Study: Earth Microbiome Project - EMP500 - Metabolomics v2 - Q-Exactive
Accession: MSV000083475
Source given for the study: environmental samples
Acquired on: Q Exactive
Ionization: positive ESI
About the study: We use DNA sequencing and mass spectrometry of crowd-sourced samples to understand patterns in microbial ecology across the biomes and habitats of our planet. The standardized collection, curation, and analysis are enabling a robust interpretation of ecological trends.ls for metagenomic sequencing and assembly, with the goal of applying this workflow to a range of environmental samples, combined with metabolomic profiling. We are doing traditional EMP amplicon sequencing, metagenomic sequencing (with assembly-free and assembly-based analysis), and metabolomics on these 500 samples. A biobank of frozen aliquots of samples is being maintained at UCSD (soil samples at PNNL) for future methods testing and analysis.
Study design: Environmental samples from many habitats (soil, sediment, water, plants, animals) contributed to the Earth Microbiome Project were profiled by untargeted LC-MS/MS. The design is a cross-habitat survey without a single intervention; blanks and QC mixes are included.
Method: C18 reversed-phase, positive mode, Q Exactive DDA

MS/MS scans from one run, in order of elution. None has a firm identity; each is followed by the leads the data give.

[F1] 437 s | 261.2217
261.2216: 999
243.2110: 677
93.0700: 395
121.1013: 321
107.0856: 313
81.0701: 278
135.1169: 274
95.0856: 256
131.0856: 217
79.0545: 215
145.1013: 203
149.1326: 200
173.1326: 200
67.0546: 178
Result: Tentatively the lipid FA 18:3 (C18H30O2, [M+H-H2O]+).
Peak assignments: 67.0546 = C5H7+ | 79.0545 = C6H7+ | 81.0701 = C6H9+ | 93.0700 = C7H9+ | 95.0856 = C7H11+ | 107.0856 = C8H11+ | 131.0856 = C10H11+ | 135.1169 = C10H15+ | 145.1013 = C11H13+ | 149.1326 = C11H17+ | 173.1326 = C13H17+ (C5H12O lost) | 243.2110 = C18H27+ (H2O lost) | 261.2216 = C18H29O+ precursor

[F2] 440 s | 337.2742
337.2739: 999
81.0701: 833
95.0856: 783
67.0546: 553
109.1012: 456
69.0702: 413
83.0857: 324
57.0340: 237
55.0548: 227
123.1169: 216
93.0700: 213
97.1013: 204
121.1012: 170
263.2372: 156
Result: Likely the lipid MG 18:2 (C21H38O4, [M+H-H2O]+).
Peak assignments: 55.0548 = C4H7+ | 57.0340 = C3H5O+ | 67.0546 = C5H7+ | 69.0702 = C5H9+ | 81.0701 = C6H9+ | 83.0857 = C6H11+ | 93.0700 = C7H9+ | 95.0856 = C7H11+ | 97.1013 = C7H13+ | 109.1012 = C8H13+ | 123.1169 = C9H15+ | 263.2372 = C18H31O+ (C3H6O2 lost) | 337.2739 = C21H37O3+ precursor

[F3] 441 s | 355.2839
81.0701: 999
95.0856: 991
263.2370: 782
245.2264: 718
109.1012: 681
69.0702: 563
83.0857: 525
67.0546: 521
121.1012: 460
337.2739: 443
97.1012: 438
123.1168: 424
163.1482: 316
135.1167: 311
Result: C21H39O4+; most likely C21H38O4 as [M+H]+. No structure assigned.
Peak assignments: 67.0546 = C5H7+ | 69.0702 = C5H9+ | 81.0701 = C6H9+ | 83.0857 = C6H11+ | 95.0856 = C7H11+ | 97.1012 = C7H13+ | 109.1012 = C8H13+ | 123.1168 = C9H15+ | 135.1167 = C10H15+ | 163.1482 = C12H19+ | 245.2264 = C18H29+ | 263.2370 = C18H31O+ (C3H8O3 lost) | 337.2739 = C21H37O3+ (H2O lost)

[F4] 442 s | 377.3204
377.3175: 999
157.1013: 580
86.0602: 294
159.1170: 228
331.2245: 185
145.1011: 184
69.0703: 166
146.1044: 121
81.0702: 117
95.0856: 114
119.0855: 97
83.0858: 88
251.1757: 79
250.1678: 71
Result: Ion formula C28H41+; adduct and structure open. Likely class: Steroids and steroid derivatives. This scan alone may not settle the call.
Peak assignments: 69.0703 = C5H9+ | 81.0702 = C6H9+ | 83.0858 = C6H11+ | 95.0856 = C7H11+ | 119.0855 = C9H11+ | 145.1011 = C11H13+ | 157.1013 = C12H13+ | 159.1170 = C12H15+ | 377.3175 = C28H41+ precursor

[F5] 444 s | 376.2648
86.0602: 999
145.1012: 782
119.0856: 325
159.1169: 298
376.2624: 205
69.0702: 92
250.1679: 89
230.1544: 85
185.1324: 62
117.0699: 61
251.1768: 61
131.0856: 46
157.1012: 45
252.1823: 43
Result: Best ion formula, uncertain: C26H34NO+.
Peak assignments: 69.0702 = C5H9+ | 86.0602 = C4H8NO+ | 117.0699 = C9H9+ | 119.0856 = C9H11+ | 131.0856 = C10H11+ | 145.1012 = C11H13+ | 157.1012 = C12H13+ | 159.1169 = C12H15+ | 185.1324 = C14H17+ | 230.1544 = C15H20NO+ | 376.2624 = C26H34NO+ precursor

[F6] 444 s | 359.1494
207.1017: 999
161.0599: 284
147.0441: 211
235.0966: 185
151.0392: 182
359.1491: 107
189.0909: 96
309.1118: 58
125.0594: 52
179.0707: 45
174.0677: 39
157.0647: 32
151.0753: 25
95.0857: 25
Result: [M+H]+ of C20H22O6; a weak lead is COc1cc(C(=O)C(C)C(C)C(=O)c2ccc(O)c(OC)c2)ccc1O or something close to it.
Candidates for C20H22O6 [M+H]+, with the chance of each: COc1cc(C(=O)C(C)C(C)C(=O)c2ccc(O)c(OC)c2)ccc1O, p=0.30 | COc1cc(C(=O)C2COC(c3ccc(O)c(OC)c3)C2C)ccc1O, p=0.03 | other, p=0.67
Peak assignments: 125.0594 = C7H9O2+ | 147.0441 = C9H7O2+ | 151.0392 = C8H7O3+ | 161.0599 = C10H9O2+ | 179.0707 = C10H11O3+ | 189.0909 = C12H13O2+ | 207.1017 = C12H15O3+ | 235.0966 = C13H15O4+ | 309.1118 = C19H17O4+ (CH6O2 lost) | 359.1491 = C20H23O6+ precursor

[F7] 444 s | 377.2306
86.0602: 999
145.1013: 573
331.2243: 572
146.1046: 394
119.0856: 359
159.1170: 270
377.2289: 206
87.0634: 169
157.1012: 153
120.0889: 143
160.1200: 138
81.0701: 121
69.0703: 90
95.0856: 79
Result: C20H34NaO5+; most likely C20H34O5 as [M+Na]+. No structure assigned.
Peak assignments: 69.0703 = C5H9+ | 81.0701 = C6H9+ | 95.0856 = C7H11+ | 119.0856 = C9H11+ | 145.1013 = C11H13+ | 157.1012 = C12H13+ | 159.1170 = C12H15+ | 331.2243 = C19H32NaO3+ (CH2O2 lost) | 377.2289 = C20H34NaO5+ precursor

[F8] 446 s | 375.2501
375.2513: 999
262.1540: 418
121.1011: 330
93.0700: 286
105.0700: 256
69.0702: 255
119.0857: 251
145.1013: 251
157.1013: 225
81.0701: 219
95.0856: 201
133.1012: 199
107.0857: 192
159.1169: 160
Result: C21H36NaO4+; most likely C21H36O4 as [M+Na]+. No structure assigned.
Peak assignments: 69.0702 = C5H9+ | 81.0701 = C6H9+ | 93.0700 = C7H9+ | 95.0856 = C7H11+ | 105.0700 = C8H9+ | 107.0857 = C8H11+ | 119.0857 = C9H11+ | 145.1013 = C11H13+ | 157.1013 = C12H13+ | 159.1169 = C12H15+ | 375.2513 = C21H36NaO4+ precursor

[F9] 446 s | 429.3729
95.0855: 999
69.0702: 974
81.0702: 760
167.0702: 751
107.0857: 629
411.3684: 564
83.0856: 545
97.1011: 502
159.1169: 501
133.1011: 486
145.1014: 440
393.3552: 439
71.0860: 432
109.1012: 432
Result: [M+H]+ of C29H48O2; a weak lead is CCC(CCC(C)C1CCC2C3C(=O)C=C4CC(O)CCC4(C)C3CCC12C)C(C)C or something close to it. Likely class: Steroids and steroid derivatives.
Candidates for C29H48O2 [M+H]+, with the chance of each: CCC(CCC(C)C1CCC2C3C(=O)C=C4CC(O)CCC4(C)C3CCC12C)C(C)C, p=0.27 | Stigmastane-3,6-dione, CCC(CCC(C)C1CCC2C3CC(=O)C4CC(=O)CCC4(C)C3CCC12C)C(C)C, p=0.08 | CCC(CCC(C)C1CCC2C3C(C=O)=C4CC(O)CCC4(C)C3CCC12C)C(C)C, p=0.04 | CCC(CCC(C)C1CCC2C3C(=O)C(=O)C4CCCCC4(C)C3CCC12C)C(C)C, p=0.03 | other, p=0.58
Peak assignments: 69.0702 = C5H9+ | 71.0860 = C5H11+ | 81.0702 = C6H9+ | 83.0856 = C6H11+ | 95.0855 = C7H11+ | 97.1011 = C7H13+ | 107.0857 = C8H11+ | 109.1012 = C8H13+ | 145.1014 = C11H13+ | 159.1169 = C12H15+

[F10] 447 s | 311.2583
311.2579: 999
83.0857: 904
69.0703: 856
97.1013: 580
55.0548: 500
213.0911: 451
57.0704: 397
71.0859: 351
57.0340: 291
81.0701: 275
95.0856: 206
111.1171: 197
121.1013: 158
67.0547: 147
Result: C19H35O3+; most likely C19H36O4 as [M+H-H2O]+. No structure assigned. Likely class: Glycerolipids.
Peak assignments: 55.0548 = C4H7+ | 57.0340 = C3H5O+ | 57.0704 = C4H9+ | 67.0547 = C5H7+ | 69.0703 = C5H9+ | 71.0859 = C5H11+ | 81.0701 = C6H9+ | 83.0857 = C6H11+ | 95.0856 = C7H11+ | 97.1013 = C7H13+ | 111.1171 = C8H15+ | 311.2579 = C19H35O3+ precursor

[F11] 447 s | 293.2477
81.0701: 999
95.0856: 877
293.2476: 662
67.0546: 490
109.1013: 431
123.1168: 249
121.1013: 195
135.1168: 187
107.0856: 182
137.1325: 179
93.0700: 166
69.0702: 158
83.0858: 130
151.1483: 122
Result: Tentatively the lipid FA 18:3 methyl ester (C19H32O2, [M+H]+).
Peak assignments: 67.0546 = C5H7+ | 69.0702 = C5H9+ | 81.0701 = C6H9+ | 83.0858 = C6H11+ | 93.0700 = C7H9+ | 95.0856 = C7H11+ | 107.0856 = C8H11+ | 109.1013 = C8H13+ | 123.1168 = C9H15+ | 135.1168 = C10H15+ | 137.1325 = C10H17+ | 151.1483 = C11H19+ | 293.2476 = C19H33O2+ precursor

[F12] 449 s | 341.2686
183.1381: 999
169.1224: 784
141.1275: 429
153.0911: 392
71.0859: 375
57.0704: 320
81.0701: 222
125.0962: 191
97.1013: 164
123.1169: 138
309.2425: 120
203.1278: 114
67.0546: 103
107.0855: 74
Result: C20H37O4+; most likely C20H36O4 as [M+H]+. No structure assigned.
Peak assignments: 57.0704 = C4H9+ | 67.0546 = C5H7+ | 71.0859 = C5H11+ | 81.0701 = C6H9+ | 97.1013 = C7H13+ | 107.0855 = C8H11+ | 123.1169 = C9H15+ | 125.0962 = C8H13O+ | 141.1275 = C9H17O+ | 153.0911 = C9H13O2+ | 169.1224 = C10H17O2+ | 183.1381 = C11H19O2+ | 203.1278 = C10H19O4+ | 309.2425 = C19H33O3+ (CH4O lost)

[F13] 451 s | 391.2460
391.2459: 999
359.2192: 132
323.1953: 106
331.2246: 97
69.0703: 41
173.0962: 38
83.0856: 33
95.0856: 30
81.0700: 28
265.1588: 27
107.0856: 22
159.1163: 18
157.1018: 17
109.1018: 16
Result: Best ion formula, uncertain: C21H36NaO5+.
Peak assignments: 69.0703 = C5H9+ | 81.0700 = C6H9+ | 83.0856 = C6H11+ | 95.0856 = C7H11+ | 107.0856 = C8H11+ | 109.1018 = C8H13+ | 157.1018 = C12H13+ | 159.1163 = C12H15+ | 173.0962 = C12H13O+ | 331.2246 = C19H32NaO3+ (C2H4O2 lost) | 359.2192 = C20H32NaO4+ (CH4O lost) | 391.2459 = C21H36NaO5+ precursor

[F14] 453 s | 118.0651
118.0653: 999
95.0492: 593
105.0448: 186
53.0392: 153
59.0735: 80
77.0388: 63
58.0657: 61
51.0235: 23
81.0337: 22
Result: Best ion formula, uncertain: C8H8N+.

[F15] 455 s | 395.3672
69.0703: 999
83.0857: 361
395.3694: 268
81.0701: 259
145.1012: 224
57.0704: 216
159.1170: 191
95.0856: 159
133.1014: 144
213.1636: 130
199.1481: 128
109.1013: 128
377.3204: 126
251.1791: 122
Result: C29H47+; most likely C29H50O2 as [M+H-2H2O]+. No structure assigned.
Peak assignments: 57.0704 = C4H9+ | 69.0703 = C5H9+ | 81.0701 = C6H9+ | 83.0857 = C6H11+ | 95.0856 = C7H11+ | 109.1013 = C8H13+ | 145.1012 = C11H13+ | 159.1170 = C12H15+ | 199.1481 = C15H19+ | 213.1636 = C16H21+ | 395.3694 = C29H47+ precursor

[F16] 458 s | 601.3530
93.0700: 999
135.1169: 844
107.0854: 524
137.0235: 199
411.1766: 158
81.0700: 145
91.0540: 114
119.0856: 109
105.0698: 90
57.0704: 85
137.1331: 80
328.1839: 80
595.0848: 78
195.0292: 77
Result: Best ion formula, uncertain: C38H49O6+.
Peak assignments: 57.0704 = C4H9+ | 81.0700 = C6H9+ | 91.0540 = C7H7+ | 93.0700 = C7H9+ | 105.0698 = C8H9+ | 107.0854 = C8H11+ | 119.0856 = C9H11+ | 135.1169 = C10H15+ | 137.0235 = C7H5O3+ | 137.1331 = C10H17+ | 195.0292 = C9H7O5+

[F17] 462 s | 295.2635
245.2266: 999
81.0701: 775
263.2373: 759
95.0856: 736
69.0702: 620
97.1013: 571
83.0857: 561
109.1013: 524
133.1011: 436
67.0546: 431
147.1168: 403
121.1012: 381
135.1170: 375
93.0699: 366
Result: Tentatively the lipid FA 18:1;O methyl ester (C19H36O3, [M+H-H2O]+).
Peak assignments: 67.0546 = C5H7+ | 69.0702 = C5H9+ | 81.0701 = C6H9+ | 83.0857 = C6H11+ | 93.0699 = C7H9+ | 95.0856 = C7H11+ | 97.1013 = C7H13+ | 109.1013 = C8H13+ | 135.1170 = C10H15+ | 147.1168 = C11H15+ | 245.2266 = C18H29+ (CH6O2 lost) | 263.2373 = C18H31O+ (CH4O lost)

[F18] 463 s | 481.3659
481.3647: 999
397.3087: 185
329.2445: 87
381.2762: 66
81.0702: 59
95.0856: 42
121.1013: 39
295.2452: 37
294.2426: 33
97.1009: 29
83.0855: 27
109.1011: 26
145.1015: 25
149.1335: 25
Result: Small ions: 145.1015 C11H13+, 109.1011 C8H13+, 97.1009 C7H13+, 95.0856 C7H11+, 83.0855 C6H11+, 81.0702 C6H9+. Formula candidates: C30H50NaO3+ 0.18. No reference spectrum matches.

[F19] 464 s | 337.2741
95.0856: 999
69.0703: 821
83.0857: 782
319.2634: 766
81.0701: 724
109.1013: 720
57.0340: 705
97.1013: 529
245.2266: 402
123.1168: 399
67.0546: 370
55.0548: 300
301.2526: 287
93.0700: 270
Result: Tentatively the lipid MG 18:2 (C21H38O4, [M+H-H2O]+).
Peak assignments: 55.0548 = C4H7+ | 57.0340 = C3H5O+ | 67.0546 = C5H7+ | 69.0703 = C5H9+ | 81.0701 = C6H9+ | 83.0857 = C6H11+ | 93.0700 = C7H9+ | 95.0856 = C7H11+ | 97.1013 = C7H13+ | 109.1013 = C8H13+ | 123.1168 = C9H15+ | 245.2266 = C18H29+ (C3H8O3 lost) | 301.2526 = C21H33O+ (2 H2O lost) | 319.2634 = C21H35O2+ (H2O lost)

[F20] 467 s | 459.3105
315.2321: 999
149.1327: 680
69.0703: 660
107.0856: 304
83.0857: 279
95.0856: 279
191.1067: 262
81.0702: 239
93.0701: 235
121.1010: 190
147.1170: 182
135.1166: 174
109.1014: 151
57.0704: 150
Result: [M+H]+ of C28H42O5; a weak lead is Chaxine B, CC(C)C(C)C=CC(C)C1CCC2C(=CC(=O)OC3(C)CCC(O)CC3=O)C(=O)CCC21C or something close to it. Likely class: Prenol lipids.
Candidates for C28H42O5 [M+H]+, with the chance of each: Chaxine B, CC(C)C(C)C=CC(C)C1CCC2C(=CC(=O)OC3(C)CCC(O)CC3=O)C(=O)CCC21C, p=0.41 | CC(C)C(C)C=CC(C)C1CCC2C(=CC(=O)OC3CCC(C)(O)C(=O)C3)C(=O)CCC21C, p=0.16 | other, p=0.43
Peak assignments: 57.0704 = C4H9+ | 69.0703 = C5H9+ | 81.0702 = C6H9+ | 83.0857 = C6H11+ | 93.0701 = C7H9+ | 95.0856 = C7H11+ | 107.0856 = C8H11+ | 109.1014 = C8H13+ | 135.1166 = C10H15+ | 147.1170 = C11H15+ | 149.1327 = C11H17+ | 191.1067 = C12H15O2+ | 315.2321 = C21H31O2+

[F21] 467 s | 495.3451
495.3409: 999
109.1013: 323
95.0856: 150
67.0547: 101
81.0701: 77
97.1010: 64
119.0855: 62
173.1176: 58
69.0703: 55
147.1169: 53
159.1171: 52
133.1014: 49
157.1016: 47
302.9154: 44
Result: Formula candidates: C25H52O7P+ 0.63; C30H48NaO4+ 0.10. Top candidate: [M+H]+ of C25H51O7P. If C25H52O7P+: assigned ions: 173.1176 C9H17O3+, 159.1171 C12H15+, 157.1016 C12H13+, 147.1169 C11H15+, 119.0855 C9H11+, 109.1013 C8H13+, 97.1010 C7H13+, 95.0856 C7H11+, 81.0701 C6H9+, 69.0703 C5H9+, 67.0547 C5H7+. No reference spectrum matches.

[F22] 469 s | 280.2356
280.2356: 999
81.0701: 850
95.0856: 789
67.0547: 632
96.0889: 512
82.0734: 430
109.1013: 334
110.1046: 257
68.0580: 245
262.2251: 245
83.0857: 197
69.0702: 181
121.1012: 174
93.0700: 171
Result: Ion formula C18H31O2+; adduct and structure open. Likely class: Fatty Acyls. The selected precursor is its M+1 isotope peak.

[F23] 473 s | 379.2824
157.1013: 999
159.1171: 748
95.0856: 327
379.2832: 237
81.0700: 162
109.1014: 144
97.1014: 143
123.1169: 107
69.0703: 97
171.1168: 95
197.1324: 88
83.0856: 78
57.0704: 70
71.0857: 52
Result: Likely the lipid MG 18:1 (C21H40O4, [M+Na]+). Another ion of the same compound would help confirm this.
Peak assignments: 57.0704 = C4H9+ | 69.0703 = C5H9+ | 71.0857 = C5H11+ | 81.0700 = C6H9+ | 83.0856 = C6H11+ | 95.0856 = C7H11+ | 97.1014 = C7H13+ | 109.1014 = C8H13+ | 123.1169 = C9H15+ | 157.1013 = C12H13+ | 159.1171 = C12H15+ | 171.1168 = C13H15+ | 379.2832 = C21H40NaO4+ precursor

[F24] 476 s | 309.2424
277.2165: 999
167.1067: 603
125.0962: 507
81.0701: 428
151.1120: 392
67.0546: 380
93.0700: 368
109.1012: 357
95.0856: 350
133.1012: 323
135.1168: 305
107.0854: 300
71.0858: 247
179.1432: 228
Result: Likely the lipid FA 18:3;O methyl ester (C19H32O3, [M+H]+).
Peak assignments: 67.0546 = C5H7+ | 71.0858 = C5H11+ | 81.0701 = C6H9+ | 93.0700 = C7H9+ | 95.0856 = C7H11+ | 107.0854 = C8H11+ | 109.1012 = C8H13+ | 125.0962 = C8H13O+ | 135.1168 = C10H15+ | 151.1120 = C10H15O+ | 167.1067 = C10H15O2+ | 179.1432 = C12H19O+ | 277.2165 = C18H29O2+ (CH4O lost)

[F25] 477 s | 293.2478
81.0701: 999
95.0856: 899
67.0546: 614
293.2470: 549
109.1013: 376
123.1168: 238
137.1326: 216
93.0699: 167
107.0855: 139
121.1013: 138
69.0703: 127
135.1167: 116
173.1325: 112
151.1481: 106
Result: Tentatively the lipid FA 18:3 methyl ester (C19H32O2, [M+H]+).
Peak assignments: 67.0546 = C5H7+ | 69.0703 = C5H9+ | 81.0701 = C6H9+ | 93.0699 = C7H9+ | 95.0856 = C7H11+ | 107.0855 = C8H11+ | 109.1013 = C8H13+ | 123.1168 = C9H15+ | 135.1167 = C10H15+ | 137.1326 = C10H17+ | 151.1481 = C11H19+ | 293.2470 = C19H33O2+ precursor

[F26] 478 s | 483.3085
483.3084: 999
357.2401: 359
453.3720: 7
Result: Best ion formula, uncertain: C28H44NaO5+.
Peak assignments: 357.2401 = C21H34NaO3+ | 483.3084 = C28H44NaO5+ precursor

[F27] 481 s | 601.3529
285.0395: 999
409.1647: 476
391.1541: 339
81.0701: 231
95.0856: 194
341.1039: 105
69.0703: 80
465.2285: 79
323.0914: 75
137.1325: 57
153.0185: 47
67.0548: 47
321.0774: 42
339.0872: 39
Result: C38H49O6+; most likely C38H48O6 as [M+H]+. No structure assigned.
Peak assignments: 67.0548 = C5H7+ | 69.0703 = C5H9+ | 81.0701 = C6H9+ | 95.0856 = C7H11+ | 137.1325 = C10H17+ | 153.0185 = C7H5O4+ | 285.0395 = C15H9O6+ | 323.0914 = C19H15O5+ | 391.1541 = C24H23O5+ | 409.1647 = C24H25O6+ | 465.2285 = C28H33O6+

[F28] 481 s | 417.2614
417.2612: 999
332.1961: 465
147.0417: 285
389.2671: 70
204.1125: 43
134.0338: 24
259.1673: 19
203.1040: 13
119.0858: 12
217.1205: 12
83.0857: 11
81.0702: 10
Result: Best ion formula, uncertain: C23H38NaO5+. Another ion of the same compound would help confirm this.
Peak assignments: 147.0417 = C7H8NaO2+ | 259.1673 = C15H24NaO2+ | 332.1961 = C18H29NaO4+• | 389.2671 = C22H38NaO4+ (CO lost) | 417.2612 = C23H38NaO5+ precursor

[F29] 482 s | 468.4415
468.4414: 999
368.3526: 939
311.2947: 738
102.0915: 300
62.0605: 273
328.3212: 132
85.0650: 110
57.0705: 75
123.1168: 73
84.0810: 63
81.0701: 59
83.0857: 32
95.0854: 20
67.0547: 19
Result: Likely CCCCCCCCCCCCCCCCCC(=O)OCCN1C(C)(C)CC(O)CC1(C)C or a close isomer (C29H57NO3, [M+H]+). Likely class: Fatty Acyls.
Candidates for C29H57NO3 [M+H]+, with the chance of each: CCCCCCCCCCCCCCCCCC(=O)OCCN1C(C)(C)CC(O)CC1(C)C, p=0.72 | other, p=0.28
Peak assignments: 57.0705 = C4H9+ | 62.0605 = C2H8NO+ | 81.0701 = C6H9+ | 84.0810 = C5H10N+ | 85.0650 = C5H9O+ | 102.0915 = C5H12NO+ | 123.1168 = C9H15+ | 311.2947 = C20H39O2+ | 328.3212 = C20H42NO2+ | 368.3526 = C23H46NO2+ | 468.4414 = C29H58NO3+ precursor
